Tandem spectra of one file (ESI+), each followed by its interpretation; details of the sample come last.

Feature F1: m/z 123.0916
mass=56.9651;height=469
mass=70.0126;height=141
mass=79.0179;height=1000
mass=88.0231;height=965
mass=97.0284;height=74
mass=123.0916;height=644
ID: Ion formula C7H11N2+; adduct and structure open. A better scan would help confirm this. Some main peaks are unassigned, so the spectrum may be mixed. RT = 12.1 min

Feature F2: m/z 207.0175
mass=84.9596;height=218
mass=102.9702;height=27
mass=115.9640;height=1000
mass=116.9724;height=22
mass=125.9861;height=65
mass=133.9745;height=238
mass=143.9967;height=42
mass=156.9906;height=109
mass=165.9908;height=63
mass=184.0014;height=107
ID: Likely inorganic or metal-containing ion. RT = 12.0 min

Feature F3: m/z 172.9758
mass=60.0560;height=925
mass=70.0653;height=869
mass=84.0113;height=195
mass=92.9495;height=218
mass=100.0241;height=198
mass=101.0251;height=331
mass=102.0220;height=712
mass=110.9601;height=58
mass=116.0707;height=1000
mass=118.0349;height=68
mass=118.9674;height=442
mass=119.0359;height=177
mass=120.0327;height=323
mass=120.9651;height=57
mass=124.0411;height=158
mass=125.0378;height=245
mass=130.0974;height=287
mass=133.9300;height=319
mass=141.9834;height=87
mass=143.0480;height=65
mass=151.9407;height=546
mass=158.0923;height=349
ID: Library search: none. Formula: undetermined. RT = 12.0 min

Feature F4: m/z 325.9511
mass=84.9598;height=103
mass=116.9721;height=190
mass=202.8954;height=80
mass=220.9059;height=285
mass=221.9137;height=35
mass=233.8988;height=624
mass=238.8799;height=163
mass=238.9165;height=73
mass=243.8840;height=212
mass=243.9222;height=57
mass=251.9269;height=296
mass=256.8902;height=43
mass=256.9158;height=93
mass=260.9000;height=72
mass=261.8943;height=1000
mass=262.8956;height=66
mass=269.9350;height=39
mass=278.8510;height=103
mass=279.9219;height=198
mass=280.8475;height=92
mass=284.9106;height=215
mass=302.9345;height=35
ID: Likely inorganic or metal-containing ion. RT = 12.1 min

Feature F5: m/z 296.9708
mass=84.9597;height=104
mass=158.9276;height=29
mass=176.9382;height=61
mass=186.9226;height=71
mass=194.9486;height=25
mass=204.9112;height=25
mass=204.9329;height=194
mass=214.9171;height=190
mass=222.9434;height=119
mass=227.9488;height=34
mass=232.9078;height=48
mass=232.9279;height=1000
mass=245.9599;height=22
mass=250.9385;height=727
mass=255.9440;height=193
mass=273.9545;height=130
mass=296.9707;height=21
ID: Likely inorganic or metal-containing ion. RT = 12.0 min

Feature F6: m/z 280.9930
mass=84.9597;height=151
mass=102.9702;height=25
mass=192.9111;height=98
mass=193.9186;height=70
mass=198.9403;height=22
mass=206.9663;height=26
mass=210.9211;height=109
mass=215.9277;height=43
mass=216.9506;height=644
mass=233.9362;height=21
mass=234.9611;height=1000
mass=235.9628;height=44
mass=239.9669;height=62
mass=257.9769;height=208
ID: Likely inorganic or metal-containing ion. RT = 12.0 min

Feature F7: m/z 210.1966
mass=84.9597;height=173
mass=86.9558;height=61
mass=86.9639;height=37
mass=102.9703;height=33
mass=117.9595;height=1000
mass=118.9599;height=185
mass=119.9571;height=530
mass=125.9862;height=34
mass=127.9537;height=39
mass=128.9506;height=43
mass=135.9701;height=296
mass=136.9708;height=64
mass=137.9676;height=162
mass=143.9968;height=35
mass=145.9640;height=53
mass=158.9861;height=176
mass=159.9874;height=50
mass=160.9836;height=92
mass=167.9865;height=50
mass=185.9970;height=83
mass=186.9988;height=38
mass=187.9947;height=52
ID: Ion formula probably C12H24N3+. A better scan would help confirm this. Some main peaks are unassigned, so the spectrum may be mixed. RT = 12.0 min

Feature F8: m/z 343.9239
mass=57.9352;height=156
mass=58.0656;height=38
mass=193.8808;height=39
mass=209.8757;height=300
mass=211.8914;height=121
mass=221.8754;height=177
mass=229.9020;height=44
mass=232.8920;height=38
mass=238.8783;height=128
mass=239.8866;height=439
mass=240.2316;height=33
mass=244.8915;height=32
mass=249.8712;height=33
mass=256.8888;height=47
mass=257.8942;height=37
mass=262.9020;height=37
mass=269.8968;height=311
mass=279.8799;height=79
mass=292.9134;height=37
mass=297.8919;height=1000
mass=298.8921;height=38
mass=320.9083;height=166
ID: Likely inorganic or metal-containing ion. RT = 12.0 min

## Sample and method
Species named by the depositors: Mammalia
Acquired on: Q Exactive
Preparation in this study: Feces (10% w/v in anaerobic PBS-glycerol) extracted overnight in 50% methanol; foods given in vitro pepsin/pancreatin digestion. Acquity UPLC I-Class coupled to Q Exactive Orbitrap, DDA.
Extract: 50% methanol
Material: in vitro digested food
Method: LC-MS/MS, Q Exactive, DDA
Data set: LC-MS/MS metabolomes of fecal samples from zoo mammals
Tags: Feces
Repository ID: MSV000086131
